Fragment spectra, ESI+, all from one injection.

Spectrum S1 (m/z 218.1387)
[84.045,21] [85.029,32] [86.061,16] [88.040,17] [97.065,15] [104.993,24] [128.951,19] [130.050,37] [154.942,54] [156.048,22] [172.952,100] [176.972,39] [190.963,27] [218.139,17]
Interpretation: Best ion formula, uncertain: C10H20NO4+. Much of the strong signal is not assigned to this ion. Eluted at 26 s.

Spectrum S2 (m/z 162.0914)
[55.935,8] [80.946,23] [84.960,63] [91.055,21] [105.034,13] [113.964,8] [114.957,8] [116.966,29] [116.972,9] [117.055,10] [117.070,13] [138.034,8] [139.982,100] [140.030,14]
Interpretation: Ion formula C10H12NO+; adduct and structure open. May be an in-source fragment. Much of the strong signal is not assigned to this ion. Eluted at 118 s.

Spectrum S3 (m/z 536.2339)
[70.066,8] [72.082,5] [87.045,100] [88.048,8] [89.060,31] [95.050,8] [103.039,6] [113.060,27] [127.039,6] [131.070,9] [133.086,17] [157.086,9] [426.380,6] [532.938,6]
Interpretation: Likely formula C23H34O13 ([M+NH4]+, ion C23H38NO13+). This scan alone may not settle the call. Eluted at 153 s.
Peaks:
  87.045 C4H7O2+
  89.060 C4H9O2+
  95.050 C6H7O+
  103.039 C4H7O3+
  113.060 C6H9O2+
  127.039 C6H7O3+
  131.070 C6H11O3+
  133.086 C6H13O3+
  157.086 C8H13O3+

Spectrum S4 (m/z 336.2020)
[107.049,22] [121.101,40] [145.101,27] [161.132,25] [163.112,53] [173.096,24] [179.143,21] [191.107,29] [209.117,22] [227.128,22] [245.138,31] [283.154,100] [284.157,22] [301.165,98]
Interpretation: Likely formula C15H26O7 ([M+NH4]+, ion C15H30NO7+). Eluted at 179 s.
Peaks:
  107.049 C7H7O+
  121.101 C9H13+
  145.101 C11H13+ (C4H17NO7 lost)
  161.132 C12H17+ (C3H13NO7 lost)
  163.112 C11H15O+ (C4H15NO6 lost)
  173.096 C12H13O+ (C3H17NO6 lost)
  179.143 C12H19O+ (C3H11NO6 lost)
  191.107 C12H15O2+ (C3H15NO5 lost)
  209.117 C12H17O3+ (C3H13NO4 lost)
  227.128 C12H19O4+ (C3H11NO3 lost)
  245.138 C12H21O5+ (C3H9NO2 lost)
  301.165 C15H25O6+ (H2O + NH3 lost)

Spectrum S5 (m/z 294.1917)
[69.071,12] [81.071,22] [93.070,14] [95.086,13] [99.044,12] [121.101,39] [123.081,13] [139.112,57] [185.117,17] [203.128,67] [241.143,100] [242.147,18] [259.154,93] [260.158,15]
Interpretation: Probably MG 10:1;O2, C13H24O6, as [M+NH4]+. Eluted at 193 s.
Peaks:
  69.071 C5H9+
  81.071 C6H9+
  93.070 C7H9+
  95.086 C7H11+ (C6H17NO6 lost)
  99.044 C5H7O2+ (C8H21NO4 lost)
  121.101 C9H13+ (C4H15NO6 lost)
  123.081 C8H11O+ (C5H17NO5 lost)
  139.112 C9H15O+ (C4H13NO5 lost)
  185.117 C10H17O3+ (C3H11NO3 lost)
  203.128 C10H19O4+ (C3H9NO2 lost)
  241.143 C13H21O4+ (2 H2O + NH3 lost)
  259.154 C13H23O5+ (H2O + NH3 lost)

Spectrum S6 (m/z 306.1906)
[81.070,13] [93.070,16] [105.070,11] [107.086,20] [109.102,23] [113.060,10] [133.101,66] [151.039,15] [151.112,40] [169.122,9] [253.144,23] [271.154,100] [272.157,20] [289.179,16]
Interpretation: Best ion formula, uncertain: C14H28NO6+. This scan alone may not settle the call. Eluted at 204 s.
Peaks:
  81.070 C6H9+
  93.070 C7H9+
  105.070 C8H9+
  107.086 C8H11+ (C6H17NO6 lost)
  109.102 C8H13+ (C6H15NO6 lost)
  113.060 C6H9O2+ (C8H19NO4 lost)
  133.101 C10H13+ (C4H15NO6 lost)
  151.039 C8H7O3+ (C6H21NO3 lost)
  151.112 C10H15O+ (C4H13NO5 lost)
  169.122 C10H17O2+ (C4H11NO4 lost)
  253.144 C14H21O4+ (2 H2O + NH3 lost)
  271.154 C14H23O5+ (H2O + NH3 lost)

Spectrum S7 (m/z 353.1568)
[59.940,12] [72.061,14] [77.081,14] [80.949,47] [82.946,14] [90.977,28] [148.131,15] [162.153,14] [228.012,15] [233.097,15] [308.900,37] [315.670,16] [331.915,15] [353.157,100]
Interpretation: Best ion formula, uncertain: C16H26NaO7+. This ion alone may not settle the call. Eluted at 259 s.

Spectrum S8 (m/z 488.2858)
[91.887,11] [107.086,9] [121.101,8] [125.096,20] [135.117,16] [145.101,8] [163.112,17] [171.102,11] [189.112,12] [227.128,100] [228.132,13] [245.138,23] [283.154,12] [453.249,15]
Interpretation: Best ion formula, uncertain: C24H42NO9+. Eluted at 264 s.
Peaks:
  107.086 C8H11+
  121.101 C9H13+
  125.096 C8H13O+
  135.117 C10H15+
  145.101 C11H13+
  163.112 C11H15O+
  171.102 C9H15O3+
  189.112 C9H17O4+
  227.128 C12H19O4+
  245.138 C12H21O5+
  283.154 C15H23O5+
  453.249 C24H37O8+ (H2O + NH3 lost)

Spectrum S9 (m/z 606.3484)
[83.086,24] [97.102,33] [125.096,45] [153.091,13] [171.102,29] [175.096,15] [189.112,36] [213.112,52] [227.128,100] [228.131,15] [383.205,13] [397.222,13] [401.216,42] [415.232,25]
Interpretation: Best ion formula, uncertain: C29H52NO12+. Eluted at 278 s.
Peaks:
  83.086 C6H11+
  97.102 C7H13+
  125.096 C8H13O+
  153.091 C9H13O2+
  171.102 C9H15O3+
  175.096 C8H15O4+
  189.112 C9H17O4+
  213.112 C11H17O4+
  227.128 C12H19O4+
  397.222 C21H33O7+

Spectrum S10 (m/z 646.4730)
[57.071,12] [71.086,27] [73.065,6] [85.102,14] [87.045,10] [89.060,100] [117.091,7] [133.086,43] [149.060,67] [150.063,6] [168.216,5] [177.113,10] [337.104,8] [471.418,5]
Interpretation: Likely formula C31H64O12 ([M+NH4]+, ion C31H68NO12+). Class: Organooxygen compounds. Eluted at 302 s.
Candidates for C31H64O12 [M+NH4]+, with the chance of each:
  CCCCCCCCCOCCOCCOCCOCCOCCOCCOCCOCCOCCOCCOCCO (46%)
  not listed (54%)
Peaks:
  57.071 C4H9+
  71.086 C5H11+
  73.065 C4H9O+
  85.102 C6H13+
  87.045 C4H7O2+
  89.060 C4H9O2+
  117.091 C6H13O2+
  133.086 C6H13O3+
  149.060 C9H9O2+
  177.113 C8H17O4+

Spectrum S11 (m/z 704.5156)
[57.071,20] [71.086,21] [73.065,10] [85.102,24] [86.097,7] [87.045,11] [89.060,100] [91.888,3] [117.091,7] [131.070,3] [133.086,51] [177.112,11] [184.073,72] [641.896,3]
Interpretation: Low-mass fragments fit 133.086 C6H13O3+, 117.091 C6H13O2+, 89.060 C4H9O2+, 87.045 C4H7O2+, 86.097 C5H12N+, 85.102 C6H13+, 73.065 C4H9O+, 71.086 C5H11+. Formula: undetermined. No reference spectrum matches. Eluted at 318 s.

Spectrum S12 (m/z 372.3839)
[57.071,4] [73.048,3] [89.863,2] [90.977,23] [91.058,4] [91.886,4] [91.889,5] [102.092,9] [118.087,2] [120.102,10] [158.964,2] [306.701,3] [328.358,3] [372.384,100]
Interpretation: Low-mass fragments fit 120.102 C5H14NO2+, 118.087 C5H12NO2+, 102.092 C5H12NO+. Formula: undetermined. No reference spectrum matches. Eluted at 345 s.

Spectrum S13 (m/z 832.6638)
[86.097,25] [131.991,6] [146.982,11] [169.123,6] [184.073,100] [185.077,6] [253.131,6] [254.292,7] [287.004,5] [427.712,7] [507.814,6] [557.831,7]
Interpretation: Low-mass fragments fit 169.123 C10H17O2+, 86.097 C5H12N+. Formula: undetermined. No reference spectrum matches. Eluted at 409 s.

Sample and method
Organism or sample type: Homo sapiens
MS platform: Q Exactive
Study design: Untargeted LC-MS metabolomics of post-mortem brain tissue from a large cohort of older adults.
Material: brain tissue
Data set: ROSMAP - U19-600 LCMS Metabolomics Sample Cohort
Tags: brain
Accession: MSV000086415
